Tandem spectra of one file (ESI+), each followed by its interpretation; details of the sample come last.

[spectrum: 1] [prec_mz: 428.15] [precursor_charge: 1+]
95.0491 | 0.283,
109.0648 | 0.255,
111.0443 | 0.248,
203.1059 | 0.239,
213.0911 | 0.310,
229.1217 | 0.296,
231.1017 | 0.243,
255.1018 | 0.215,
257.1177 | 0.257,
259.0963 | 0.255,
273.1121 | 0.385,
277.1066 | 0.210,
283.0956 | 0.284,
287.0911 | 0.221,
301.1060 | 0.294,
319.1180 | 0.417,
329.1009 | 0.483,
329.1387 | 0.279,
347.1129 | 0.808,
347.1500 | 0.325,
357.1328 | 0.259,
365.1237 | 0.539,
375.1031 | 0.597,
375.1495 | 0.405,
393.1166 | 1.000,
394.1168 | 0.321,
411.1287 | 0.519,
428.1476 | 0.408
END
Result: Probably not a sample metabolite as such: calcium adduct ion, CaC14H32N2O8S+. Elutes at 3.2 min.

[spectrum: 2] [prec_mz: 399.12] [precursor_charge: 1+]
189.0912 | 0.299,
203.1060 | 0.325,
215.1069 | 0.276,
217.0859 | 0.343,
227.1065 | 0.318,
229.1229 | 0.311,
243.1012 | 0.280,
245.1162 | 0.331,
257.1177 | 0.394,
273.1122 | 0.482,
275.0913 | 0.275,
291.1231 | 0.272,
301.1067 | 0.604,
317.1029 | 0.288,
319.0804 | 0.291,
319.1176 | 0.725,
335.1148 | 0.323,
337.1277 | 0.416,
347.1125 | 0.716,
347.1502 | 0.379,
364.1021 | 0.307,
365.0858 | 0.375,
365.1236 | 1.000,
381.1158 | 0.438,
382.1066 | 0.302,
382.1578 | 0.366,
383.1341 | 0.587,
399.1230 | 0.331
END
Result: Probably not a sample metabolite as such: calcium adduct ion, CaC16H25NO8+. Elutes at 3.3 min.

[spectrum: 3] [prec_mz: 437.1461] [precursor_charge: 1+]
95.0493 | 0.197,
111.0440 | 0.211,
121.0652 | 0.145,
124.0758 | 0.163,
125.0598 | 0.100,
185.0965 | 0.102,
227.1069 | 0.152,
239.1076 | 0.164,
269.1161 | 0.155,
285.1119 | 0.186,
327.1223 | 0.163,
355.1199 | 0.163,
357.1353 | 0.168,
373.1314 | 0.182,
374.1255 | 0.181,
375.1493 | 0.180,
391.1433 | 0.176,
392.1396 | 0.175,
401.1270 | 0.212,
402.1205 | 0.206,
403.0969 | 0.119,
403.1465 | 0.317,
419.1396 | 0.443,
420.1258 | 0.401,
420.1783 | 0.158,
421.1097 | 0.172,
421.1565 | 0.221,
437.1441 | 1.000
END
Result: By mass alone: 121.0652 C8H9O+. Elutes at 3.3 min.

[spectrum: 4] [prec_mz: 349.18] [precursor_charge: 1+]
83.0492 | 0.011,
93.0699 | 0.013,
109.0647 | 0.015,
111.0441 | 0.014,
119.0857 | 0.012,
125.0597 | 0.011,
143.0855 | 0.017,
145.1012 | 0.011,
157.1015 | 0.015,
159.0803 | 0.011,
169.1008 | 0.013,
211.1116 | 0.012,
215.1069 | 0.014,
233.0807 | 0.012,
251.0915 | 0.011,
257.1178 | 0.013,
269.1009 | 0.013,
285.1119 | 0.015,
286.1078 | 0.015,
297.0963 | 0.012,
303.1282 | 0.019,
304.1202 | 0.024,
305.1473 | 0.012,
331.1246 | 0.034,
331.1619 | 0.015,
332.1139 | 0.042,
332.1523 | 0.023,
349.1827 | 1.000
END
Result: By mass alone: 169.1008 C13H13+, 157.1015 C12H13+, 145.1012 C11H13+, 143.0855 C11H11+, 119.0857 C9H11+, 93.0699 C7H9+. Elutes at 3.3 min.

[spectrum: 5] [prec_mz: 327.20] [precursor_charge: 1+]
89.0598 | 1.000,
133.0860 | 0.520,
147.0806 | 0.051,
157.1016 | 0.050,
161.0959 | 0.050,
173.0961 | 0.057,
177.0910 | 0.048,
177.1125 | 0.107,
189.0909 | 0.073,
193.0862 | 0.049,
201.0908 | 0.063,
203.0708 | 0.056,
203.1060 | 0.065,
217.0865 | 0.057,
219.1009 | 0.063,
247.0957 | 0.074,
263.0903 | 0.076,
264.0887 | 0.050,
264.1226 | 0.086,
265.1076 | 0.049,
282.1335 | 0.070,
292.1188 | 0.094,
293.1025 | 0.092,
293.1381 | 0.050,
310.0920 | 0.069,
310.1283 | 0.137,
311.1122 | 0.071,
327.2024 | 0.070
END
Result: By mass alone: 89.0598 C4H9O2+. Commonly read as 89.0598 (polyethylene glycol unit), though other structures fit. Elutes at 3.3 min.

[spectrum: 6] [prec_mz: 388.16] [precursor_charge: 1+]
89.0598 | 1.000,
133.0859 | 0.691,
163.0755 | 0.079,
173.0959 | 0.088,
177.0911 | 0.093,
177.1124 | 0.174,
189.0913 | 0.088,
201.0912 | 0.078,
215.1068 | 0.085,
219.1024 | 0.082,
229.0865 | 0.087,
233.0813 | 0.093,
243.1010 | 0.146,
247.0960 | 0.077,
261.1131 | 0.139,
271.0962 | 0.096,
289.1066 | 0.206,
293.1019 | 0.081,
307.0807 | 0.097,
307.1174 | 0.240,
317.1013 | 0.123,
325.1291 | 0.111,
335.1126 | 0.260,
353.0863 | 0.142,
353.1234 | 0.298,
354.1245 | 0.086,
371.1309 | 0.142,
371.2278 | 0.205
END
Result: By mass alone: 89.0598 C4H9O2+. Commonly read as 89.0598 (polyethylene glycol unit), though other structures fit. Elutes at 3.3 min.

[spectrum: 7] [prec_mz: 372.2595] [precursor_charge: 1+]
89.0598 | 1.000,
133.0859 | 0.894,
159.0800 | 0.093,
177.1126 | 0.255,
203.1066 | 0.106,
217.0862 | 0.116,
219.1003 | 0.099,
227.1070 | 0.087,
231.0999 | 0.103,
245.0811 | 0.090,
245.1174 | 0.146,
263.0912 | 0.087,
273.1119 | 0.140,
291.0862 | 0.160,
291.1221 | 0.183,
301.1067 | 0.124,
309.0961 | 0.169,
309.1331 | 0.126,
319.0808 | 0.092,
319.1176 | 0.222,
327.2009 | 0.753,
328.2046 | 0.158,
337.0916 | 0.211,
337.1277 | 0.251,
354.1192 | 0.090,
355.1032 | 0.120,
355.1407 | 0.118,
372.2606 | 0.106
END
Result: By mass alone: 89.0598 C4H9O2+. Commonly read as 89.0598 (polyethylene glycol unit), though other structures fit. Elutes at 3.3 min.

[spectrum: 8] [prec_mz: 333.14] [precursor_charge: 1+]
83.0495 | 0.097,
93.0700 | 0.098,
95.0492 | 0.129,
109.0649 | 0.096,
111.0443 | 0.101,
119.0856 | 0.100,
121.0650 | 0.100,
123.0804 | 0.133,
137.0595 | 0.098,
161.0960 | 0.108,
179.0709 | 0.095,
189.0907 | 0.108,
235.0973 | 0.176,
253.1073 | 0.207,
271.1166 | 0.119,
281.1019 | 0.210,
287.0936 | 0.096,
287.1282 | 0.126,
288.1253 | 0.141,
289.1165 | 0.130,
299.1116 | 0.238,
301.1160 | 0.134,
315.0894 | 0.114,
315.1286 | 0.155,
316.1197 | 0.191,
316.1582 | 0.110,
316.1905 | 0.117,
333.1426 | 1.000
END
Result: By mass alone: 121.0650 C8H9O+, 119.0856 C9H11+, 93.0700 C7H9+, 83.0495 C5H7O+. Elutes at 3.3 min.

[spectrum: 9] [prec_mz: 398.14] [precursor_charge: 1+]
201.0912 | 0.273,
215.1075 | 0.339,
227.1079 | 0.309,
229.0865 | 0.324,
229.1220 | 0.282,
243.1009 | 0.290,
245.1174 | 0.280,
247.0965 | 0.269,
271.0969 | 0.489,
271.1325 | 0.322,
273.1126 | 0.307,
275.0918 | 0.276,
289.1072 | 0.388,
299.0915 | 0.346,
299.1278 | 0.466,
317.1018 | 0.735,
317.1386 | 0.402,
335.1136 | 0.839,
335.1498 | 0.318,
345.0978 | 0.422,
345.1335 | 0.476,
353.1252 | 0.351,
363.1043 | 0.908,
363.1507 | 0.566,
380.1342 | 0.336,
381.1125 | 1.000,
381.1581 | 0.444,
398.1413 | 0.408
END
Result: Likely metal adduct ion. Elutes at 3.3 min.

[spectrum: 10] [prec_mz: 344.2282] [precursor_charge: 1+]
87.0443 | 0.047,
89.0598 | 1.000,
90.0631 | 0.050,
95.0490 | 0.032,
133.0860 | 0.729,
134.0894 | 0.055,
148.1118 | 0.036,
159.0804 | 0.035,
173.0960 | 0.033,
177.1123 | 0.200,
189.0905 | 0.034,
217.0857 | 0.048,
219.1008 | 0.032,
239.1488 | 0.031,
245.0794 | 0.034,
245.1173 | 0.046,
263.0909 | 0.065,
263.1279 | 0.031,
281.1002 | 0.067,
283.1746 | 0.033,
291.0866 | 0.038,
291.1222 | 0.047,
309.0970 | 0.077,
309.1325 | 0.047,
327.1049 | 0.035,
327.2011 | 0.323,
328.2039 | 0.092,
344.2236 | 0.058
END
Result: By mass alone: 89.0598 C4H9O2+. Commonly read as 89.0598 (polyethylene glycol unit), though other structures fit. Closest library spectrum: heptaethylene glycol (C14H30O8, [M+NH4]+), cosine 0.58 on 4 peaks; too weak to name it. Elutes at 3.3 min.

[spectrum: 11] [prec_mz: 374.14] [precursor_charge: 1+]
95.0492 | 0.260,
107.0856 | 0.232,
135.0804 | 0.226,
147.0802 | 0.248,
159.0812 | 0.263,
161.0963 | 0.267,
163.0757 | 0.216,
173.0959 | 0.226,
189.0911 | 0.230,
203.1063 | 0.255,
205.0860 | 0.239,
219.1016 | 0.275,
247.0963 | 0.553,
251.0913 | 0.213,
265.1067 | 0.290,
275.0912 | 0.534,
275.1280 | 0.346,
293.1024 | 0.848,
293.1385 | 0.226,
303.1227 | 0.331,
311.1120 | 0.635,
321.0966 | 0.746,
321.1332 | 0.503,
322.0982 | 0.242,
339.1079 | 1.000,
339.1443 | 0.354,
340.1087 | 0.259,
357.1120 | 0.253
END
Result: Probably not a sample metabolite as such: calcium adduct ion, CaC16H29NO4Cl+. Elutes at 3.3 min.

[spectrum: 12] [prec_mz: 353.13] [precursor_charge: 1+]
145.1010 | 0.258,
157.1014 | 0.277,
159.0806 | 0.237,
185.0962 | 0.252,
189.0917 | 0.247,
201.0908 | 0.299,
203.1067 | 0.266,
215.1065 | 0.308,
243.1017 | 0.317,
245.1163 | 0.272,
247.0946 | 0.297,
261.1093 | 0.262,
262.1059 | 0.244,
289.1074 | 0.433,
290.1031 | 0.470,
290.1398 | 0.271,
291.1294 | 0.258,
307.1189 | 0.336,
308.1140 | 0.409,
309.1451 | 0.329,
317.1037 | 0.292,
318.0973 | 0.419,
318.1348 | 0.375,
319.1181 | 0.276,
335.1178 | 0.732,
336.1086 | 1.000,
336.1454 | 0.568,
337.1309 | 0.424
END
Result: By mass alone: 157.1014 C12H13+, 145.1010 C11H13+. Elutes at 3.3 min.

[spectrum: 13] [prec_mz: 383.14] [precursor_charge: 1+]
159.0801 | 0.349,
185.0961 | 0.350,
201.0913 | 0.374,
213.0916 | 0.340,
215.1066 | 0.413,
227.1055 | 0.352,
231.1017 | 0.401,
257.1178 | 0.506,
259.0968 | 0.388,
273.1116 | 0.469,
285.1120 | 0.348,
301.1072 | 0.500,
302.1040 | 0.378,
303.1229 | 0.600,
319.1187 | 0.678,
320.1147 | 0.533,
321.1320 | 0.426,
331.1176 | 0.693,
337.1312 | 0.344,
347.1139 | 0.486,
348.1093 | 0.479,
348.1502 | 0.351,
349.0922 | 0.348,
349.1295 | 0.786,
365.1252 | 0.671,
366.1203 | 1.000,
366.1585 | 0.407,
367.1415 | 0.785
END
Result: Likely metal adduct ion. Elutes at 3.3 min.

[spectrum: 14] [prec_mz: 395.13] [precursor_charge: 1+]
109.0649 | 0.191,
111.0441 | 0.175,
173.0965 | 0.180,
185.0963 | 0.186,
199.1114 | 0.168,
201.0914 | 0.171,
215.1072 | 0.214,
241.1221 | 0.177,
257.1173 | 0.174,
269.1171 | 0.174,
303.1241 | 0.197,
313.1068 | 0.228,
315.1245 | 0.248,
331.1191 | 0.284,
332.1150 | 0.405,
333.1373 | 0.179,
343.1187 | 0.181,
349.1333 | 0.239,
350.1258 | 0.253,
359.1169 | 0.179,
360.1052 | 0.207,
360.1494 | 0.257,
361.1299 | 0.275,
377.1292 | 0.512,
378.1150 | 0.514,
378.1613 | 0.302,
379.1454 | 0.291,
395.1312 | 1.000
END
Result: Likely metal adduct ion. Elutes at 3.3 min.

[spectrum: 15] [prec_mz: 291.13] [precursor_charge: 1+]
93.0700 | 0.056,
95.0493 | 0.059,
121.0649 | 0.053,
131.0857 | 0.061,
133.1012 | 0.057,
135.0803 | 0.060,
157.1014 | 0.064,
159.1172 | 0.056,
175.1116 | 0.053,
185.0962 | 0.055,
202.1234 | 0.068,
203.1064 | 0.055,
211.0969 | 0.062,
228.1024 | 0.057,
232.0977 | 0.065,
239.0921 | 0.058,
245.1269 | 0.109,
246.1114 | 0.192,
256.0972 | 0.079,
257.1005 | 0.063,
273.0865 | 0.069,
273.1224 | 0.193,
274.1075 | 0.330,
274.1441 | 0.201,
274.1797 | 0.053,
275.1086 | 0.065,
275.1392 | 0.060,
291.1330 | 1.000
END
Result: By mass alone: 133.1012 C10H13+, 131.0857 C10H11+, 93.0700 C7H9+. Elutes at 3.4 min.

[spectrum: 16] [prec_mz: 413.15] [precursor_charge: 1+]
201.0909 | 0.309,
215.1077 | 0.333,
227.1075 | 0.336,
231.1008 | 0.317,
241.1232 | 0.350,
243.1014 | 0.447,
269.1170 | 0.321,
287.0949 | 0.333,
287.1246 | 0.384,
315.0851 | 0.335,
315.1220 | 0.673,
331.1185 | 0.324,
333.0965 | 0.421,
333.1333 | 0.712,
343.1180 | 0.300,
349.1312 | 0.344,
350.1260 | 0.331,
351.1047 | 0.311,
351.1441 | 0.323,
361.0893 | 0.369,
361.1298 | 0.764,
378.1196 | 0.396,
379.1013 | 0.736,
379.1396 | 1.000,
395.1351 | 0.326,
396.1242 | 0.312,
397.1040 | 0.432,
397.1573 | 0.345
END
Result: Likely metal adduct ion. Elutes at 3.4 min.

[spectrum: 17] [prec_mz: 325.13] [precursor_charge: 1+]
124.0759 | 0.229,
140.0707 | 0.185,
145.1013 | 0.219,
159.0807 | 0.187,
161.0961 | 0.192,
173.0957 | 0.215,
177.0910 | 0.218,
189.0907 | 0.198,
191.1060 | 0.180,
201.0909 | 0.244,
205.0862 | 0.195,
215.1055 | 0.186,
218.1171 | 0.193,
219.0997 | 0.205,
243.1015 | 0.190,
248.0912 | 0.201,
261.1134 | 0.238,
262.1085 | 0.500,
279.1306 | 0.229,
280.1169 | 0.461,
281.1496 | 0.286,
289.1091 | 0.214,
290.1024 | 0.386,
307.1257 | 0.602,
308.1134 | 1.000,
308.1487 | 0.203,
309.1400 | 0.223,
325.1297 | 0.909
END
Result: Probably not a sample metabolite as such: calcium adduct ion, CaC13H23N3O4+. Elutes at 3.4 min.

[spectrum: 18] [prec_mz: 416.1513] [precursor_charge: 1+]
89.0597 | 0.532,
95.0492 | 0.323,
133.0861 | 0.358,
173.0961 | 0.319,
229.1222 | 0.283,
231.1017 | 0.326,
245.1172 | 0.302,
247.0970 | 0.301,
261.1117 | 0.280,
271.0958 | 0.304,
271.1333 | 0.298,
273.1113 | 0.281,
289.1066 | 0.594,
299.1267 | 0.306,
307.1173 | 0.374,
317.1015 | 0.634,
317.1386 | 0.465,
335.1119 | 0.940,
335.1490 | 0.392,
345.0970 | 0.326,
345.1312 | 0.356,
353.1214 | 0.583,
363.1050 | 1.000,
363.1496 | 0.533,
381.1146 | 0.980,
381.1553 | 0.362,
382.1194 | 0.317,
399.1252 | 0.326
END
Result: By mass alone: 89.0597 C4H9O2+. Commonly read as 89.0597 (polyethylene glycol unit), though other structures fit. Elutes at 3.4 min.

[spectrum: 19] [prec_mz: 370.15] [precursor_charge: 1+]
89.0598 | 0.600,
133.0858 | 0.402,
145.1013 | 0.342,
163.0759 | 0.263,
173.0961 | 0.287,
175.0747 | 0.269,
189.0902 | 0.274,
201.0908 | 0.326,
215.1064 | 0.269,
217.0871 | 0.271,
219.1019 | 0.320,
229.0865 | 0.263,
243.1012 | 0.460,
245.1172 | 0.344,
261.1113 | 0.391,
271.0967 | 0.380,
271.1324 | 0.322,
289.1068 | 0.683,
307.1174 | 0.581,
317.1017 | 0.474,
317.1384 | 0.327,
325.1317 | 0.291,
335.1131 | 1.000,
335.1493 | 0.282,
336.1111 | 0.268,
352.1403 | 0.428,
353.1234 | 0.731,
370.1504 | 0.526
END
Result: By mass alone: 145.1013 C11H13+, 89.0598 C4H9O2+. Commonly read as 89.0598 (polyethylene glycol unit), though other structures fit. Elutes at 3.4 min.

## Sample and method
Source given for the study: environmental samples
Acquired on: Q Exactive
Preparation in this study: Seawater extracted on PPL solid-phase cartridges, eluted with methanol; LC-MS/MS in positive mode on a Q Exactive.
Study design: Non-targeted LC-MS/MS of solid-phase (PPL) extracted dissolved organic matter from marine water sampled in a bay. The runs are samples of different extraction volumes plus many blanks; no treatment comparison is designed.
Material: seawater dissolved organic matter
Method: positive mode
Extract: PPL solid-phase extraction
Title: Marine DOM Hawaii K-Bay Survey
